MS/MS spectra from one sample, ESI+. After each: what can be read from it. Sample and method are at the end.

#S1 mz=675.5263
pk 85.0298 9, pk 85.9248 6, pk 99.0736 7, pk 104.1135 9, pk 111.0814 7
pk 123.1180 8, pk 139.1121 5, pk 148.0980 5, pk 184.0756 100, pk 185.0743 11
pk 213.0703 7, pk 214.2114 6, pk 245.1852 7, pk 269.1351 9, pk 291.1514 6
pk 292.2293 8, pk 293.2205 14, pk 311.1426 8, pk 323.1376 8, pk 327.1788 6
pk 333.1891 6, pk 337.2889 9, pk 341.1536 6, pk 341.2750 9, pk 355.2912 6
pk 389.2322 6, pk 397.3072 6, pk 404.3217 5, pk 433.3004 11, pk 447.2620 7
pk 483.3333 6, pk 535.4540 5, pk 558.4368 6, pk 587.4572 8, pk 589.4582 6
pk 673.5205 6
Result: Fragments with one fitting formula: 123.1180 C9H15+, 111.0814 C7H11O+. No confident formula. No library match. RT = 12.8 min

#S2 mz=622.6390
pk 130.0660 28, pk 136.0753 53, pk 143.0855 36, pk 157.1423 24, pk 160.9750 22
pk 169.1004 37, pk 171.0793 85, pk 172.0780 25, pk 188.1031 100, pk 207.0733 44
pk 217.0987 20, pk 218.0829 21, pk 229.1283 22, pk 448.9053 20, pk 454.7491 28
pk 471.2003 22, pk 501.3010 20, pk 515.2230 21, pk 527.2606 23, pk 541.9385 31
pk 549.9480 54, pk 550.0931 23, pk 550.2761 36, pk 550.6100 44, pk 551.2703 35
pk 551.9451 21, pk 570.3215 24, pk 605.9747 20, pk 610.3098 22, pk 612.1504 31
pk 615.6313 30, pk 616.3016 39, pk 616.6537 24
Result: Fragments with one fitting formula: 143.0855 C11H11+, 130.0660 C9H8N+. Often a marker: 130.0660 (indole methylene); isomers are possible. No confident formula. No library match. RT = 5.4 min

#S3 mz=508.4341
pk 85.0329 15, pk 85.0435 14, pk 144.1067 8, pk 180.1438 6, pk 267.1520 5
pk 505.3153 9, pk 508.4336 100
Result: Best ion formula, uncertain: C31H58NO4+. RT = 9.9 min

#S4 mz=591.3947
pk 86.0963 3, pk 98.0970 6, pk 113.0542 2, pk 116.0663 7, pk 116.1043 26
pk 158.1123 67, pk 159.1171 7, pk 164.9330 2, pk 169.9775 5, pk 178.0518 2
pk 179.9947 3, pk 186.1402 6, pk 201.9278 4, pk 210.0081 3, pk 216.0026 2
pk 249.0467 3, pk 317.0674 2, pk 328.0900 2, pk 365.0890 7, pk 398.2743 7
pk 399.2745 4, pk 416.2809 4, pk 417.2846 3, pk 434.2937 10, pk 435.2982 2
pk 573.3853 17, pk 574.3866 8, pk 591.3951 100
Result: Losses from the precursor: H2O to 573.3853. Fragments with one fitting formula: 98.0970 C6H12N+. No confident formula. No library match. RT = 0.3 min

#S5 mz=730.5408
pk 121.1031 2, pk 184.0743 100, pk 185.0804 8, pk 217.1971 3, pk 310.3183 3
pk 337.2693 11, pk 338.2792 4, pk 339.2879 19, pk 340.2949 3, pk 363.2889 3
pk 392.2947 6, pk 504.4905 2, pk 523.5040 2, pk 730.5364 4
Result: Likely formula C40H76NO8P ([M+H]+, ion C40H77NO8P+). (p = 0.89). RT = 12.8 min.
Assigned peaks: m/z 339.2879 C21H39O3+; m/z 730.5364 precursor

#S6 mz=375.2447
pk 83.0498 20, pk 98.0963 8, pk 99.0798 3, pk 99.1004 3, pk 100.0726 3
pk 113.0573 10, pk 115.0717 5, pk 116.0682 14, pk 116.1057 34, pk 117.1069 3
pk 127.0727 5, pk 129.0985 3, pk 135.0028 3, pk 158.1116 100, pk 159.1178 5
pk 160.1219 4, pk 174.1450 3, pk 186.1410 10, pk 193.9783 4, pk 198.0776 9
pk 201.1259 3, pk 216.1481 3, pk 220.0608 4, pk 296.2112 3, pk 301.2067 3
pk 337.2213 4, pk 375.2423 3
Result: Fragments with one fitting formula: 98.0963 C6H12N+, 83.0498 C5H7O+. Candidate ion formulas, none certain: C22H35N2OS+ (score 0.13, explains 59%). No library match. RT = 0.3 min

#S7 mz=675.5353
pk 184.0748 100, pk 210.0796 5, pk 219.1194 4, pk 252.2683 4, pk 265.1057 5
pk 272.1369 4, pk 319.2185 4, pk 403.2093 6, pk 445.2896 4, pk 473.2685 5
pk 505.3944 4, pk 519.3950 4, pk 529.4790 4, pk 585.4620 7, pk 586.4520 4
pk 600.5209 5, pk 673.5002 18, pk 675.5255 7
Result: Likely formula C37H75N2O6P ([M+H]+, ion C37H76N2O6P+). A better scan would help confirm this. (p = 0.76). RT = 12.2 min.
Assigned peaks: m/z 252.2683 C17H34N+; m/z 519.3950 C27H56N2O5P+; m/z 585.4620 C34H66O5P+ (C3H10N2O lost)

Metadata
Species: Homo sapiens
Instrument: maXis
Method: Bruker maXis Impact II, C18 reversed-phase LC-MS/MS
Extract: ethyl acetate and methanol
Material: sputum
Clinical group: cystic fibrosis
Project: Longitudinal CF Sputum Samples
Accession: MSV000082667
